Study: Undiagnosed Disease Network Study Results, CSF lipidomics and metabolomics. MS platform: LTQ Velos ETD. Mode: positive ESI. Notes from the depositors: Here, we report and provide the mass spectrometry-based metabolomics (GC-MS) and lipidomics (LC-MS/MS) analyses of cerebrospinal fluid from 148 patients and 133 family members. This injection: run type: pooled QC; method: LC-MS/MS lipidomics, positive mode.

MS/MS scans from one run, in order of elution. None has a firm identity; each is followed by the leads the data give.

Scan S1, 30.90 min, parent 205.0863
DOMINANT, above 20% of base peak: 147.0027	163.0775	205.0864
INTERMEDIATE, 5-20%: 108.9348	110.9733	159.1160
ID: Best ion formula, uncertain: C12H13O3+. A better scan would help confirm this.

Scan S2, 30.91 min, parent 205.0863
DOMINANT, above 20% of base peak: 149.0603 [C9H9O2+ (loss of C3H4O)]
INTERMEDIATE, 5-20%: 121.1112	146.9860	164.0055	187.1974
MINOR, below 5%: 145.1402	146.0587	163.1653
ID: Best ion formula, uncertain: C12H13O3+.

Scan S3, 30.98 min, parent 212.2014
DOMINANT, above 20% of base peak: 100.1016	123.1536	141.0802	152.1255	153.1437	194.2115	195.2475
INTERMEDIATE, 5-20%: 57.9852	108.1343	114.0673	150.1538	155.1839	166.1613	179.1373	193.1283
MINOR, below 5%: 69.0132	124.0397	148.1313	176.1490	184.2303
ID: Best ion formula, uncertain: C13H26NO+. Much of the strong signal is not assigned to this ion.

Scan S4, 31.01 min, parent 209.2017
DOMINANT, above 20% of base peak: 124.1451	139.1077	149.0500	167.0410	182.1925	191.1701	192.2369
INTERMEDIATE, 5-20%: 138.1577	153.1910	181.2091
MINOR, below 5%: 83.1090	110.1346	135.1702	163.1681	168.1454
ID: Likely siloxane background ion. A better scan would help confirm this.

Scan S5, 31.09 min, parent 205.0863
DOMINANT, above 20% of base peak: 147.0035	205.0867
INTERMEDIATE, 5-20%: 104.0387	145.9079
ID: Best ion formula, uncertain: C12H13O3+. A better scan would help confirm this.

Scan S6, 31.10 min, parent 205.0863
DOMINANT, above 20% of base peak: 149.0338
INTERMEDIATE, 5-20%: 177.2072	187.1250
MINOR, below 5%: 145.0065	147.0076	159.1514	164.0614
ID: The ion is C12H13O3+. A better scan would help confirm this. Much of the strong signal is not assigned to this ion.

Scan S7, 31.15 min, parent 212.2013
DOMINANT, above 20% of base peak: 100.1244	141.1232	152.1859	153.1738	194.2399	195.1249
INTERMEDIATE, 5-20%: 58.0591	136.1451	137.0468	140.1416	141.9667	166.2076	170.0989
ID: Best ion formula, uncertain: C13H26NO+. A better scan would help confirm this.

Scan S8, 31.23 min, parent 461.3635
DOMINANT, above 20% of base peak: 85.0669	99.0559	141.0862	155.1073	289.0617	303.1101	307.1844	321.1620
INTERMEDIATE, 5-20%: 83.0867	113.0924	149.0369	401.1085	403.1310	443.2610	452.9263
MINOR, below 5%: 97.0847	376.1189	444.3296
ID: Best ion formula, uncertain: C29H49O4+. This ion alone may not settle the call. Much of the strong signal is not assigned to this ion.

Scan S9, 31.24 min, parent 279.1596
DOMINANT, above 20% of base peak: 149.0238 [C8H5O3+]
ID: C16H23O4+; most likely C16H22O4 as [M+H]+. No structure assigned.
Chance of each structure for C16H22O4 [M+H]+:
Dibutyl phthalate, CCCCOC(=O)c1ccccc1C(=O)OCCCC (0.27)
Diisobutyl phthalate, CC(C)COC(=O)c1ccccc1C(=O)OCC(C)C (0.07)
Octyl hydrogen phthalate, CCCCCCCCOC(=O)c1ccccc1C(=O)O (0.06)
something else (0.60)

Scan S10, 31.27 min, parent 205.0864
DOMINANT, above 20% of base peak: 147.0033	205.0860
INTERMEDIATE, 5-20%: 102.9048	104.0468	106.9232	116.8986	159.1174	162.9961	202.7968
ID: Best ion formula, uncertain: C12H13O3+. A better scan would help confirm this.

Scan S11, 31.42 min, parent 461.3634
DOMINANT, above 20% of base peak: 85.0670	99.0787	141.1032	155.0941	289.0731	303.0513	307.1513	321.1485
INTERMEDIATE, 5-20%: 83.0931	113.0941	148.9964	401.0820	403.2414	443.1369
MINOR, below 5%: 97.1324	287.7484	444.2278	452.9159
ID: Best ion formula, uncertain: C29H49O4+. This ion alone may not settle the call. Much of the strong signal is not assigned to this ion.

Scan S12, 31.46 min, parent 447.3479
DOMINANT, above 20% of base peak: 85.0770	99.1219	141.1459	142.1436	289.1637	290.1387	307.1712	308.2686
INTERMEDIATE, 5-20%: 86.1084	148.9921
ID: Best ion formula, uncertain: C28H47O4+. A better scan would help confirm this. Much of the strong signal is not assigned to this ion.

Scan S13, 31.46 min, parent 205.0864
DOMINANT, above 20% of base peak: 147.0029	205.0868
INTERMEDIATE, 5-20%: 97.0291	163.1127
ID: Best ion formula, uncertain: C12H13O3+. A better scan would help confirm this.

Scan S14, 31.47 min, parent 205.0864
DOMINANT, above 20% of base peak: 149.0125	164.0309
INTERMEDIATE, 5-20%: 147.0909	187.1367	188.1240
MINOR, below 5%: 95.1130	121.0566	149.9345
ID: Best ion formula, uncertain: C12H13O3+. A better scan would help confirm this. Much of the strong signal is not assigned to this ion.

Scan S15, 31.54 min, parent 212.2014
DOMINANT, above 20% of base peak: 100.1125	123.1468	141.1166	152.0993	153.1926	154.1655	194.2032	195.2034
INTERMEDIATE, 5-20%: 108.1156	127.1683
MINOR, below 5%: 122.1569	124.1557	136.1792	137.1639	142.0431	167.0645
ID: Best ion formula, uncertain: C13H26NO+.

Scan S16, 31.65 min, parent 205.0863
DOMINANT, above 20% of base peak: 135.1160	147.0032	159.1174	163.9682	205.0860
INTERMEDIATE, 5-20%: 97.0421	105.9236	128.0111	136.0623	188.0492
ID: Best ion formula, uncertain: C12H13O3+. A better scan would help confirm this.

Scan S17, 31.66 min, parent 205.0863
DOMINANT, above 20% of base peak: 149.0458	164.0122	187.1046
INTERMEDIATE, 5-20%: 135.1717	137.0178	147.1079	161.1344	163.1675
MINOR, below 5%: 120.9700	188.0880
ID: Best ion formula, uncertain: C12H13O3+. A better scan would help confirm this. Much of the strong signal is not assigned to this ion.

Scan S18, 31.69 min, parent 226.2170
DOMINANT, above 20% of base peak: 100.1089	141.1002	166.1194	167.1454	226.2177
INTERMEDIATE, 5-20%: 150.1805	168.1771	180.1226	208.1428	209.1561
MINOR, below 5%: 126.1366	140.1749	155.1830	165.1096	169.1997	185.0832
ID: Best ion formula, uncertain: C14H28NO+. A better scan would help confirm this. Much of the strong signal is not assigned to this ion.

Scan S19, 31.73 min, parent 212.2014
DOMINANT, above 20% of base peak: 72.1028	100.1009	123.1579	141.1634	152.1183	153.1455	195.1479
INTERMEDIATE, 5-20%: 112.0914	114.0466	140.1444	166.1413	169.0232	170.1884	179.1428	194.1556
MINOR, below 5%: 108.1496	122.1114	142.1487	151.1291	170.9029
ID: Best ion formula, uncertain: C13H26NO+.

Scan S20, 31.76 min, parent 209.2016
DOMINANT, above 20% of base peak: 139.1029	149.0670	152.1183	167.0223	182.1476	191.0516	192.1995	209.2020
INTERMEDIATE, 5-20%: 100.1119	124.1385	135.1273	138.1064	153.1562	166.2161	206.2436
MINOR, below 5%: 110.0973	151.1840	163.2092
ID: Best ion formula, uncertain: C13H25N2+. A better scan would help confirm this.

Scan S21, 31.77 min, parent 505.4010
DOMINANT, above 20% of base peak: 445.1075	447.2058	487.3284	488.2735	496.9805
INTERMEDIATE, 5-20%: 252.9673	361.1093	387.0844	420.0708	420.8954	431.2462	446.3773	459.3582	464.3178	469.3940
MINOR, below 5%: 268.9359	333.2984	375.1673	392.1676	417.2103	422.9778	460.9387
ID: Best ion formula, uncertain: C30H53N2O4+. A better scan would help confirm this. Much of the strong signal is not assigned to this ion.

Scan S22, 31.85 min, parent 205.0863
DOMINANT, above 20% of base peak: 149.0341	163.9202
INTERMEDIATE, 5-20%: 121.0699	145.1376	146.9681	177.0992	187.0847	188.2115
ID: Best ion formula, uncertain: C12H13O3+. A better scan would help confirm this. Much of the strong signal is not assigned to this ion.
